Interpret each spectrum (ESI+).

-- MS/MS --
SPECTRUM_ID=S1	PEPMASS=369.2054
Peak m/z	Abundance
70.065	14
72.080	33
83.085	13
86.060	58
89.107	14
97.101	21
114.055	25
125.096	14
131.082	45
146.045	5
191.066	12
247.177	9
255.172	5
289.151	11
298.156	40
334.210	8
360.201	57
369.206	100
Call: Low-mass fragments fit 97.101 C7H13+, 89.107 C4H13N2+, 86.060 C4H8NO+, 83.085 C6H11+, 72.080 C4H10N+, 70.065 C4H8N+. Retention 185 s.

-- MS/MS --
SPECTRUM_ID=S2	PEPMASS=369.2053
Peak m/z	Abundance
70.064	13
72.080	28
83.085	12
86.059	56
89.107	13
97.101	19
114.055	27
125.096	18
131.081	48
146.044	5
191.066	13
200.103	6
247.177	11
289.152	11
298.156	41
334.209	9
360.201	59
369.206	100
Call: Low-mass fragments fit 97.101 C7H13+, 89.107 C4H13N2+, 86.059 C4H8NO+, 83.085 C6H11+, 72.080 C4H10N+, 70.064 C4H8N+. Retention 184 s.

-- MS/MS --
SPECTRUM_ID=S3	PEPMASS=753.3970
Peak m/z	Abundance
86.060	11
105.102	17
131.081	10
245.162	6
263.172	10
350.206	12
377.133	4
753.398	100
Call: Low-mass fragments fit 105.102 C4H13N2O+, 86.060 C4H8NO+. Retention 177 s.

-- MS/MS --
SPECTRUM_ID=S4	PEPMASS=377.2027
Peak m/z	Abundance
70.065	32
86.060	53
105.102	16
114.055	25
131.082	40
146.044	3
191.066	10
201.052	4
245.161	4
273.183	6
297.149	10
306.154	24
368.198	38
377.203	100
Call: Low-mass fragments fit 105.102 C4H13N2O+, 86.060 C4H8NO+, 70.065 C4H8N+. Retention 172 s.

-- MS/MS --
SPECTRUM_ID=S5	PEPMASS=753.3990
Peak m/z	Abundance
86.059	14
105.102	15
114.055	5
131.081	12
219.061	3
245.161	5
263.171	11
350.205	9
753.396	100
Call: Low-mass fragments fit 105.102 C4H13N2O+, 86.059 C4H8NO+. Retention 183 s.

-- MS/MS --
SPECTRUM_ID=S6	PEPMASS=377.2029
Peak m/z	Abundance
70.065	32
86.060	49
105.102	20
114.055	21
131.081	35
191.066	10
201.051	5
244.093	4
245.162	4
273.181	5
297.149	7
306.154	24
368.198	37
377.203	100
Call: Low-mass fragments fit 105.102 C4H13N2O+, 86.060 C4H8NO+, 70.065 C4H8N+. Retention 171 s.

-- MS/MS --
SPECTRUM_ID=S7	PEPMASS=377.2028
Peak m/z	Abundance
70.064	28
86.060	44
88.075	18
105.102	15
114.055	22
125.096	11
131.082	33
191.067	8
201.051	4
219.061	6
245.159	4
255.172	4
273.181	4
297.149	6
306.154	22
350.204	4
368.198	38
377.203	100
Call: Low-mass fragments fit 105.102 C4H13N2O+, 88.075 C4H10NO+, 86.060 C4H8NO+, 70.064 C4H8N+. Retention 184 s.

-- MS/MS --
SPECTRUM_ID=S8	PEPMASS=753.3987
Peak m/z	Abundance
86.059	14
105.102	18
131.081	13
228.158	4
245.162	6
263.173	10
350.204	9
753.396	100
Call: Low-mass fragments fit 105.102 C4H13N2O+, 86.059 C4H8NO+. Retention 182 s.

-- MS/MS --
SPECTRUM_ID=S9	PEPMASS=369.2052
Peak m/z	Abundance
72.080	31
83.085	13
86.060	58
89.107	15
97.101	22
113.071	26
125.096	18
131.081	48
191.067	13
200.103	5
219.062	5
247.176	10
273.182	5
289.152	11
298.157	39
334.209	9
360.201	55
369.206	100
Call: Low-mass fragments fit 97.101 C7H13+, 89.107 C4H13N2+, 86.060 C4H8NO+, 83.085 C6H11+, 72.080 C4H10N+. Retention 171 s.

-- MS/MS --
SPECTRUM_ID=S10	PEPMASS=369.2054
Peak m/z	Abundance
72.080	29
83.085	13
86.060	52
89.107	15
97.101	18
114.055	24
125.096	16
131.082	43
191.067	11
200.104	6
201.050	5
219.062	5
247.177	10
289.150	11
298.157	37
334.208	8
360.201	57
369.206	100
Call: Low-mass fragments fit 97.101 C7H13+, 89.107 C4H13N2+, 86.060 C4H8NO+, 83.085 C6H11+, 72.080 C4H10N+. Retention 172 s.

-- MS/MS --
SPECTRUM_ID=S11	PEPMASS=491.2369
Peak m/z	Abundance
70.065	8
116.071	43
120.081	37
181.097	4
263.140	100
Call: Low-mass fragments fit 120.081 C8H10N+, 116.071 C5H10NO2+, 70.065 C4H8N+. Retention 178 s.

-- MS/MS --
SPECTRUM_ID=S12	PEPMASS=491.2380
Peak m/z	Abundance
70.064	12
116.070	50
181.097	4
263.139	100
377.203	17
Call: Low-mass fragments fit 116.070 C5H10NO2+, 70.064 C4H8N+. Retention 180 s.

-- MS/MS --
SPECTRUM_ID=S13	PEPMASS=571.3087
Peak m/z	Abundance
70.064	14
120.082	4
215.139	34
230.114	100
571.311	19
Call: Best ion formula, uncertain: C25H43N6O9+. Retention 178 s.
Fragment ions: 70.064: C4H8N+; 120.082: C8H10N+; 215.139: C10H19N2O3+; 230.114: C9H16N3O4+; 571.311: precursor

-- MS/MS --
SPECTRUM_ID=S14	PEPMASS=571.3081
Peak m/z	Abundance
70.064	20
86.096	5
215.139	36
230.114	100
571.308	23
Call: Best ion formula, uncertain: C25H43N6O9+. Retention 172 s.
Fragment ions: 70.064: C4H8N+; 86.096: C5H12N+; 215.139: C10H19N2O3+; 230.114: C9H16N3O4+; 571.308: precursor

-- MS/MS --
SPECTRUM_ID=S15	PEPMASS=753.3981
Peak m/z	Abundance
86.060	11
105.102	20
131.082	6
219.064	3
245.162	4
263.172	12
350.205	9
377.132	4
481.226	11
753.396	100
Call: Low-mass fragments fit 105.102 C4H13N2O+, 86.060 C4H8NO+. Retention 185 s.

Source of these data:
Organism or sample type: Burkholderia dolosa
Instrument: impact II
Time: 48 h
Extract: solid-phase extraction
Medium: LB
Strain: AU0645
Dataset: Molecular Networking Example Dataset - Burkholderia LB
